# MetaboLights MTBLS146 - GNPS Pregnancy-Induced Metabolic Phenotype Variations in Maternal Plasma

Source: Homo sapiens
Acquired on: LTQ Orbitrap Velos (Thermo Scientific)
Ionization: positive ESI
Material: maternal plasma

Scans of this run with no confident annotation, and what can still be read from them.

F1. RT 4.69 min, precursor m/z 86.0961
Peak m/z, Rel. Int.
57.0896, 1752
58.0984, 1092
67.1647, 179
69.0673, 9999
Ion formula C5H12N+; adduct and structure open. This scan alone may not settle the call.

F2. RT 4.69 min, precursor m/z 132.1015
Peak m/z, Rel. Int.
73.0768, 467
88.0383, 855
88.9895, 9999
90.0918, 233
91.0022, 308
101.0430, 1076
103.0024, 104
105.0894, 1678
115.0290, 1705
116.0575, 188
Ion formula probably C6H14NO2+. This scan alone may not settle the call. Much of the strong signal is not assigned to this ion.

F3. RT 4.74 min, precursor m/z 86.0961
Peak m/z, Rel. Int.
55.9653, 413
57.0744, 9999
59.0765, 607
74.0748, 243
Ion formula probably C5H12N+. Much of the strong signal is not assigned to this ion.
